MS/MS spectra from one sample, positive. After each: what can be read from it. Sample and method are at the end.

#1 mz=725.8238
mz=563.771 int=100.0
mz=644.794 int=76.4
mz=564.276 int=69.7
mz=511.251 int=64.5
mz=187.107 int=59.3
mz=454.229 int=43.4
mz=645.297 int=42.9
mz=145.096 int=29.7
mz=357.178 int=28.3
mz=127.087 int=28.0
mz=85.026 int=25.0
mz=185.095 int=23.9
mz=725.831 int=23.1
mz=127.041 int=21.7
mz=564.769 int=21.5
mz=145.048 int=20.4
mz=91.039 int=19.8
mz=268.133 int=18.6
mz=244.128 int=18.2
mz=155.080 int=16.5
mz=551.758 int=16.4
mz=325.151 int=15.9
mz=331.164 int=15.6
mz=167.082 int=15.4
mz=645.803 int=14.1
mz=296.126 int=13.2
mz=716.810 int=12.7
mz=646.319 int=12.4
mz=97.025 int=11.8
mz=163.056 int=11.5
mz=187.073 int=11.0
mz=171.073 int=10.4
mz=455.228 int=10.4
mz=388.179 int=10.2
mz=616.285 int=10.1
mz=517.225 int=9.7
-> Neutral losses: C6H10O5 to 563.771. By mass alone: 145.096 C6H13N2O2+, 91.039 C3H7O3+. RT = 88 s

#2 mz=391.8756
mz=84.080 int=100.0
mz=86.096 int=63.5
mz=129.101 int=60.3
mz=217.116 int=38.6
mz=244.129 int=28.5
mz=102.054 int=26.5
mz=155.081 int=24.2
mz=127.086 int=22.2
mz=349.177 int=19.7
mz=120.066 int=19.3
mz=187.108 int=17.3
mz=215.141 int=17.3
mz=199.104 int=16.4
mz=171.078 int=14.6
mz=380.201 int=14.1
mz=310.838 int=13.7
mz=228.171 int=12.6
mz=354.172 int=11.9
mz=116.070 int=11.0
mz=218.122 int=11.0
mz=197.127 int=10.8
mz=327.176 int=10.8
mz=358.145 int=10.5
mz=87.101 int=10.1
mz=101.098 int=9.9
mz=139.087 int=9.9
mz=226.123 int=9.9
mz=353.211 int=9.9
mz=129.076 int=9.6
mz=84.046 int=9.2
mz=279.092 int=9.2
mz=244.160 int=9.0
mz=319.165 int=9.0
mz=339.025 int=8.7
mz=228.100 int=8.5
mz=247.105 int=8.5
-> By mass alone: 139.087 C7H11N2O+, 116.070 C5H10NO2+, 102.054 C4H8NO2+, 86.096 C5H12N+, 84.080 C5H10N+. Commonly read as 86.096 (leucine or isoleucine immonium), 84.080 (lysine or pipecolate immonium), though other structures fit. RT = 98 s

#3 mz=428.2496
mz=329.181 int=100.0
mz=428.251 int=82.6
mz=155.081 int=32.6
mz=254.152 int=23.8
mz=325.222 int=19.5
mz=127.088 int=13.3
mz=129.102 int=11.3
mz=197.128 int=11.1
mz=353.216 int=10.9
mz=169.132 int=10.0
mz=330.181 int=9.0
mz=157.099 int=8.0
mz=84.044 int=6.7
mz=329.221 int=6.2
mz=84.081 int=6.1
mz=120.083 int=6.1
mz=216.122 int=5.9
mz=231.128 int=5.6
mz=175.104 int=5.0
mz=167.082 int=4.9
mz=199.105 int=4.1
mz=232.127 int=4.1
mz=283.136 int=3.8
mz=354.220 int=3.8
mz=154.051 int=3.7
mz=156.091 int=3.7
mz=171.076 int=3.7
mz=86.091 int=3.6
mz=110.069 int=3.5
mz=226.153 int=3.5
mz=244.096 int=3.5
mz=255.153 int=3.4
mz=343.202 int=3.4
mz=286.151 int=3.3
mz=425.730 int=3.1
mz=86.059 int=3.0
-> [M+H]+ of C19H33N5O6; probably CC(C)C(N)C(=O)N1CCCC1C(=O)NCC(=O)NC(C(=O)NCC(=O)O)C(C)C or a near isomer. RT = 104 s.
Chance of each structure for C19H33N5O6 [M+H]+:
- CC(C)C(N)C(=O)N1CCCC1C(=O)NCC(=O)NC(C(=O)NCC(=O)O)C(C)C 74%
- none of these 26%
Fragment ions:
- 84.044 = C4H6NO+
- 84.081 = C5H10N+
- 155.081 = C7H11N2O2+
- 169.132 = C9H17N2O+
- 197.128 = C10H17N2O2+
- 199.105 = C4H15N4O5+
- 232.127 = C9H18N3O4+
- 254.152 = C17H20NO+
- 325.222 = C16H29N4O3+
- 329.181 = C14H25N4O5+ loss of C5H9NO
- 330.181 = C18H24N3O3+ loss of CH10N2O3
- 353.216 = C17H29N4O4+ loss of C2H5NO2
- 428.251 = C19H34N5O6+ precursor

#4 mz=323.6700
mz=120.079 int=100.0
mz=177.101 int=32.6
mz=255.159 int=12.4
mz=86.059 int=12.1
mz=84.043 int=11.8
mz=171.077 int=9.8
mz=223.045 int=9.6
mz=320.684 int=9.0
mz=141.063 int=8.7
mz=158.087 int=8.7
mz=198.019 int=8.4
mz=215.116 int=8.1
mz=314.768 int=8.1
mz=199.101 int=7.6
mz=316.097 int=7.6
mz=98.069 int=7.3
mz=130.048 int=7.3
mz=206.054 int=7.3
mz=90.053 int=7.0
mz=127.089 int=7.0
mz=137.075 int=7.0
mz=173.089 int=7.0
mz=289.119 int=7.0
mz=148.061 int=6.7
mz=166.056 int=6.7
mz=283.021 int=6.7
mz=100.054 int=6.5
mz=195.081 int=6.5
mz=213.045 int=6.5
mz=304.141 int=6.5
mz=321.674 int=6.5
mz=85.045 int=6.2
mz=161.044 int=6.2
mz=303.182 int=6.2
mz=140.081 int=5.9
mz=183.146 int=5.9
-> By mass alone: 90.053 C3H8NO2+, 86.059 C4H8NO+. RT = 99 s

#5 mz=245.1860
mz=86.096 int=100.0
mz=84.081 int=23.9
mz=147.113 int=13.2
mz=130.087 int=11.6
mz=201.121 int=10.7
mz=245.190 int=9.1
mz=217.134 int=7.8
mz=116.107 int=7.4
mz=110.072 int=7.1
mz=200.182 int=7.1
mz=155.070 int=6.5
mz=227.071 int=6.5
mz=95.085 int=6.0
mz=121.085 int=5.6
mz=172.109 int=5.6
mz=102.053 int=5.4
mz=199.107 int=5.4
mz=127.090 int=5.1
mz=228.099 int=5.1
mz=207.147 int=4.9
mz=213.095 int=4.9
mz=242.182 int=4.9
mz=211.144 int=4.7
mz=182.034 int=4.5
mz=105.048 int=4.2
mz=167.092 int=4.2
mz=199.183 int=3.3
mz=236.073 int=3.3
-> Likely formula C12H24N2O3 ([M+H]+, ion C12H25N2O3+). RT = 89 s.
Chance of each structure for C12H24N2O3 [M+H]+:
- Leucylleucine, CC(C)CC(N)C(=O)NC(CC(C)C)C(=O)O 8%
- H-Leu-Ile-OH, CCC(C)C(NC(=O)C(N)CC(C)C)C(=O)O 3%
- none of these 89%
Fragment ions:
- 84.081 = C5H10N+
- 86.096 = C5H12N+
- 95.085 = C7H11+
- 116.107 = C6H14NO+
- 121.085 = C5H13O3+
- 147.113 = C6H15N2O2+ loss of C6H10O
- 211.144 = C11H19N2O2+ loss of CH6O

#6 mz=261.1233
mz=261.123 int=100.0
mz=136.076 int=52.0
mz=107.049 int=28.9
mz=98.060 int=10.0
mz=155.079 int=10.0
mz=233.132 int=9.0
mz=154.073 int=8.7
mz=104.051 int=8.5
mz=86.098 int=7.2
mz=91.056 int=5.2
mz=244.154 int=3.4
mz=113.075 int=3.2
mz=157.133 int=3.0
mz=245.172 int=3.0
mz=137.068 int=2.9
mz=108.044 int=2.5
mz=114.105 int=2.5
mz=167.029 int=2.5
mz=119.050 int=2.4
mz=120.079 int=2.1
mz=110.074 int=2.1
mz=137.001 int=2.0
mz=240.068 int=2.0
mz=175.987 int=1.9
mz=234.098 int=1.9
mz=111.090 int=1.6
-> [M+H]+ of C14H16N2O3; probably cyclo(tyrosyl-prolyl), O=C1NC(Cc2ccc(O)cc2)C(=O)N2CCCC12 or a near isomer. This scan alone may not settle the call. RT = 93 s.
Chance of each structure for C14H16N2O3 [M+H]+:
- cyclo(tyrosyl-prolyl), O=C1NC(Cc2ccc(O)cc2)C(=O)N2CCCC12 85%
- none of these 15%
Fragment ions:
- 98.060 = C5H8NO+
- 107.049 = C7H7O+
- 108.044 = C6H6NO+
- 119.050 = C8H7O+
- 136.076 = C8H10NO+
- 154.073 = C7H10N2O2+•
- 261.123 = C14H17N2O3+ precursor

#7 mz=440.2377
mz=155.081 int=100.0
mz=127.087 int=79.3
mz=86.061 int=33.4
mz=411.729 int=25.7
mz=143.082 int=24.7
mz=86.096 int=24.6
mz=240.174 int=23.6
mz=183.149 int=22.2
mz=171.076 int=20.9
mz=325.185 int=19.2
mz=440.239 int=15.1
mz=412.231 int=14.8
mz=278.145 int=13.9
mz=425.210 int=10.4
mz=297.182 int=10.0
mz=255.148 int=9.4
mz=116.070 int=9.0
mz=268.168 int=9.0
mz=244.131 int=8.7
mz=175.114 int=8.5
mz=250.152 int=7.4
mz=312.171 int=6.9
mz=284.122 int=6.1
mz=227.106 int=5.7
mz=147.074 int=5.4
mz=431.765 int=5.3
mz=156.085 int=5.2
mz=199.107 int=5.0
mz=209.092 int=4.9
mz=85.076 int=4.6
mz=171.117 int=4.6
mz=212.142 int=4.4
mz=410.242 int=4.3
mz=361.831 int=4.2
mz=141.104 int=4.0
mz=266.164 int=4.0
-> By mass alone: 116.070 C5H10NO2+, 86.096 C5H12N+, 86.061 C4H8NO+. Commonly read as 86.096 (leucine or isoleucine immonium), though other structures fit. Candidate ion formulas, none certain: C21H34N3O7+ (score 0.10, explains 88%). RT = 96 s

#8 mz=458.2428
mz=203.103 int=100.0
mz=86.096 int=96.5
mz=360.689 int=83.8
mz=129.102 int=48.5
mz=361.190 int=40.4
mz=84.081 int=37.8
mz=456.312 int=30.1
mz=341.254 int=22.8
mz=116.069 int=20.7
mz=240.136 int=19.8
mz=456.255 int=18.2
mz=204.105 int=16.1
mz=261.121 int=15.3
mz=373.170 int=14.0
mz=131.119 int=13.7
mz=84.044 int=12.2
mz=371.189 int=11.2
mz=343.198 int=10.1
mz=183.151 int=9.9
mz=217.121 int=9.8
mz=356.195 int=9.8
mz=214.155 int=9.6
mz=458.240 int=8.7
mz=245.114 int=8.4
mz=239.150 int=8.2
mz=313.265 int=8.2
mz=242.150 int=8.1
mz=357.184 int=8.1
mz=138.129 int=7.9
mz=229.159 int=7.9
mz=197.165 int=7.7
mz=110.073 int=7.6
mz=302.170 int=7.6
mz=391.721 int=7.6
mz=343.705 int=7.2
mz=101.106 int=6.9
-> By mass alone: 131.119 C6H15N2O+, 116.069 C5H10NO2+, 101.106 C5H13N2+, 86.096 C5H12N+, 84.081 C5H10N+, 84.044 C4H6NO+. Commonly read as 86.096 (leucine or isoleucine immonium), 84.081 (lysine or pipecolate immonium), though other structures fit. RT = 96 s

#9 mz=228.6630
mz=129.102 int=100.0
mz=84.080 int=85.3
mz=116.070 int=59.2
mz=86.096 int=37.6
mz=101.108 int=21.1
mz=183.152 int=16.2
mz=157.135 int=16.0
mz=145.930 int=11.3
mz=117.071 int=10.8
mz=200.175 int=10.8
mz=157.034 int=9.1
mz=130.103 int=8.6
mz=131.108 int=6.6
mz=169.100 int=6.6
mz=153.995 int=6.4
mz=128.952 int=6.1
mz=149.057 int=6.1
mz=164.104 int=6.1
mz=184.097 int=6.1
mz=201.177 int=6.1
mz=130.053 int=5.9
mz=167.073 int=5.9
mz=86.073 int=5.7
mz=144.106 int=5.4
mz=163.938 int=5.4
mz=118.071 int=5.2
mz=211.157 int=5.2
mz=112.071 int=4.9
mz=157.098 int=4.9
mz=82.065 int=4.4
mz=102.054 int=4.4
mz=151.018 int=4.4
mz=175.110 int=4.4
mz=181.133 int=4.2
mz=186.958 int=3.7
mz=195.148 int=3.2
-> No confident match or formula. RT = 96 s

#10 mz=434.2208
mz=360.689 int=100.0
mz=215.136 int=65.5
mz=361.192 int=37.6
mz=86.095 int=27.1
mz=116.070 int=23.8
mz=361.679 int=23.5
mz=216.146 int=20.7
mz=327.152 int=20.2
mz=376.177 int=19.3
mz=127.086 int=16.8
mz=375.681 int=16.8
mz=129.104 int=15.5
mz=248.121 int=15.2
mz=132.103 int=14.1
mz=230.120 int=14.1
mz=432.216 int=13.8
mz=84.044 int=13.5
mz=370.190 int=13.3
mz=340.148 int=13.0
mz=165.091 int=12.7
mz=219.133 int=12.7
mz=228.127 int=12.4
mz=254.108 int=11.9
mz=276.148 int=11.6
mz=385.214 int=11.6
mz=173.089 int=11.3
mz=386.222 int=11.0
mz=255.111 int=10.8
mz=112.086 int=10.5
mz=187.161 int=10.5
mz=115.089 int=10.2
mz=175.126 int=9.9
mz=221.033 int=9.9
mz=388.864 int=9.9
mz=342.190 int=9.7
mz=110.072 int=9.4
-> By mass alone: 132.103 C6H14NO2+, 116.070 C5H10NO2+, 86.095 C5H12N+, 84.044 C4H6NO+. Commonly read as 86.095 (leucine or isoleucine immonium), though other structures fit. RT = 99 s

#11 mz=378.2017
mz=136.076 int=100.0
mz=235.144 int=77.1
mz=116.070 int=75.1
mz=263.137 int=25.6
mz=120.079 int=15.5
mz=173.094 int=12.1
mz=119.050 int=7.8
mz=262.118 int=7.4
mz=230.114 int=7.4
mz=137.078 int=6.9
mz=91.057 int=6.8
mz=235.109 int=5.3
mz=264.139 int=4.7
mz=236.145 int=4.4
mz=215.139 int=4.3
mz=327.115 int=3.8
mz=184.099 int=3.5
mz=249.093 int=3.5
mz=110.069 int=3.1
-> [M+H]+ of C19H27N3O5; a weak lead is Tyr-Val-Pro, CC(C)C(NC(=O)C(N)Cc1ccc(O)cc1)C(=O)N1CCCC1C(=O)O or something close to it. RT = 93 s.
Chance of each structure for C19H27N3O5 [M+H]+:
- Tyr-Val-Pro, CC(C)C(NC(=O)C(N)Cc1ccc(O)cc1)C(=O)N1CCCC1C(=O)O 68%
- Val-Tyr-Pro, CC(C)C(N)C(=O)NC(Cc1ccc(O)cc1)C(=O)N1CCCC1C(=O)O 12%
- none of these 20%
Fragment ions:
- 116.070 = C5H10NO2+
- 119.050 = C8H7O+
- 120.079 = C8H10N+
- 136.076 = C8H10NO+
- 215.139 = C10H19N2O3+
- 230.114 = C9H16N3O4+
- 235.144 = C13H19N2O2+
- 262.118 = C13H16N3O3+
- 263.137 = C14H19N2O3+

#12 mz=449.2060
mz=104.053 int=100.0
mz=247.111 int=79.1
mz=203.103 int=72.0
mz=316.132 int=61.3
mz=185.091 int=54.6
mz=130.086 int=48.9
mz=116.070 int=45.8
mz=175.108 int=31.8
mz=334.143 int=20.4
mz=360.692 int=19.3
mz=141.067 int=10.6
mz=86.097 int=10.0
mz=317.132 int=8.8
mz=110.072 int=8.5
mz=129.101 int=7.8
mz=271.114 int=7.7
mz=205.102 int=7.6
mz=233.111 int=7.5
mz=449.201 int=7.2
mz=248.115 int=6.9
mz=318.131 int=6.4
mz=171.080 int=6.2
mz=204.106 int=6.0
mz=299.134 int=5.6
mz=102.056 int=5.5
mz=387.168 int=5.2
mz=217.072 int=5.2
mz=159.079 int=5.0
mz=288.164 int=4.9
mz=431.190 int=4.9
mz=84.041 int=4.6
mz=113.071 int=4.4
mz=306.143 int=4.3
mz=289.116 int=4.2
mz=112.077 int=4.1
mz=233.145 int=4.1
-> [M+H]+ of C18H32N4O7S; probably CSCCC(NC(=O)C(NC(=O)C(N)C(C)O)C(C)O)C(=O)N1CCCC1C(=O)O or a near isomer. RT = 100 s.
Chance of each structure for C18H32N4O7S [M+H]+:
- CSCCC(NC(=O)C(NC(=O)C(N)C(C)O)C(C)O)C(=O)N1CCCC1C(=O)O 77%
- none of these 23%
Fragment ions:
- 86.097 = C5H12N+
- 104.053 = C4H10NS+
- 113.071 = C5H9N2O+
- 116.070 = C5H10NO2+
- 130.086 = C6H12NO2+
- 159.079 = C11H11O+
- 171.080 = C12H11O+
- 175.108 = C7H15N2O3+
- 185.091 = C8H13N2O3+
- 203.103 = C8H15N2O4+
- 205.102 = C13H17S+
- 217.072 = C10H9N4O2+
- 247.111 = C10H19N2O3S+
- 299.134 = C12H19N4O5+
- 306.143 = C15H20N3O4+
- 316.132 = C13H22N3O4S+
- 334.143 = C13H24N3O5S+
- 387.168 = C16H27N4O5S+ loss of C2H6O2
- 449.201 = C18H33N4O7S+ precursor

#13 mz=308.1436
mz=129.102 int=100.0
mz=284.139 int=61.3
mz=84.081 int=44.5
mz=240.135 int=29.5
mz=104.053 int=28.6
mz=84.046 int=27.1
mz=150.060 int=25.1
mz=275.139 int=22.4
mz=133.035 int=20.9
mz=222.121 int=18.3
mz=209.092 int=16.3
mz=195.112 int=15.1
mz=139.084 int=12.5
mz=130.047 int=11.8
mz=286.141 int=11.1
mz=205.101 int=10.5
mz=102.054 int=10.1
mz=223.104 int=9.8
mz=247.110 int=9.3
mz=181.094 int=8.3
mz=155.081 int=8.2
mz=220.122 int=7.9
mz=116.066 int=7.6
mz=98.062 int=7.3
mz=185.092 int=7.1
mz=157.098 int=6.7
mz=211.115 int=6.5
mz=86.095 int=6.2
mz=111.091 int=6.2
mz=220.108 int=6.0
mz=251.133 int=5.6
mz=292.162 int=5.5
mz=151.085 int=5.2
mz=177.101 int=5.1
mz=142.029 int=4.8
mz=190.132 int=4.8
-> By mass alone: 111.091 C6H11N2+, 102.054 C4H8NO2+, 84.081 C5H10N+. Commonly read as 84.081 (lysine or pipecolate immonium), though other structures fit. RT = 93 s

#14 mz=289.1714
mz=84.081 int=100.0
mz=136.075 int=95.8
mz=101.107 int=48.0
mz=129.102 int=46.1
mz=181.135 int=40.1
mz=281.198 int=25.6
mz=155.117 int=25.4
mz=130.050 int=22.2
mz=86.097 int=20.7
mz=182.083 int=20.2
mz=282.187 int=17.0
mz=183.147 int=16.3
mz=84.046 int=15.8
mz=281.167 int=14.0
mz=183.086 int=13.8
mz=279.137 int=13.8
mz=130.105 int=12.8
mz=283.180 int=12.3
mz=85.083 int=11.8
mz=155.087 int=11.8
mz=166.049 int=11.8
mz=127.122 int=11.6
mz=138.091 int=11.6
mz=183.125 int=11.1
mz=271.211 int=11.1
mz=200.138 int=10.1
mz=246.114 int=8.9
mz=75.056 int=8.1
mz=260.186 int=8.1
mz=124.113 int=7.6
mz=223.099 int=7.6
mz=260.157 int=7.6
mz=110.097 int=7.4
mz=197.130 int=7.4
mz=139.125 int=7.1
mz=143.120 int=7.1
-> By mass alone: 127.122 C7H15N2+, 124.113 C8H14N+, 110.097 C7H12N+, 101.107 C5H13N2+, 84.081 C5H10N+, 75.056 C2H7N2O+. Commonly read as 84.081 (lysine or pipecolate immonium), though other structures fit. RT = 90 s

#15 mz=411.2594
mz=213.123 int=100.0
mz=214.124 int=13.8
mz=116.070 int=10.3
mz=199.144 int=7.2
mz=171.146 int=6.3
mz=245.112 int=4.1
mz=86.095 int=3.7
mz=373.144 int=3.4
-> [M+H]+ of C20H34N4O5; probably CC(C)C(N)C(=O)NC(C(=O)N1CCCC1C(=O)N1CCCC1C(=O)O)C(C)C or a near isomer. RT = 104 s.
Chance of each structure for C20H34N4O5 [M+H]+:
- CC(C)C(N)C(=O)NC(C(=O)N1CCCC1C(=O)N1CCCC1C(=O)O)C(C)C 76%
- none of these 24%
Fragment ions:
- 116.070 = C5H10NO2+
- 199.144 = C10H19N2O2+
- 213.123 = C10H17N2O3+
- 245.112 = C10H17N2O5+

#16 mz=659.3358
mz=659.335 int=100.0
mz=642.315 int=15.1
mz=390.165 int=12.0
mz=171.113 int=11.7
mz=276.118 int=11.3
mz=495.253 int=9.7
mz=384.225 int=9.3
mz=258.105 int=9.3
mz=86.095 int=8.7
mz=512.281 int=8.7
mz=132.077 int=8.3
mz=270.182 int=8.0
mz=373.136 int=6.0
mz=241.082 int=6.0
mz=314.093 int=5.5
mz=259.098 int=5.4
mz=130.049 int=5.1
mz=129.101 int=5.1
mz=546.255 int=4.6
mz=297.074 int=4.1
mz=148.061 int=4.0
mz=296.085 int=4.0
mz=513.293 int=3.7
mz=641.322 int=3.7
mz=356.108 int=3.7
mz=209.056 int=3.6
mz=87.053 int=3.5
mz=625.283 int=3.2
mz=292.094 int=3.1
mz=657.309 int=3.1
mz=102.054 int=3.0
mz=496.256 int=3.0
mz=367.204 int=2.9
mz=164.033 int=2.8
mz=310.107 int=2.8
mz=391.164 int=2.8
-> Likely formula C27H46N8O11 ([M+H]+, ion C27H47N8O11+). RT = 103 s.
Fragment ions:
- 86.095 = C5H12N+
- 130.049 = C5H8NO3+
- 132.077 = C4H10N3O2+
- 171.113 = C8H15N2O2+
- 270.182 = C13H24N3O3+
- 373.136 = C14H21N4O8+
- 390.165 = C19H24N3O6+
- 391.164 = C11H27N4O11+
- 546.255 = C26H36N5O8+
- 641.322 = C27H45N8O10+ loss of H2O
- 659.335 = C27H47N8O11+ precursor

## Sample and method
Species named by the depositors: Homo sapiens
MS platform: maXis
Material: culture supernatant
Strain: Aggregatibacter aphrophilus F0387
Setting: aerobic
Extract: SPE, 100% methanol elution
Medium: brain heart infusion broth
Method: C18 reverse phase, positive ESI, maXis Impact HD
Project: HMP cultures full set
Accession: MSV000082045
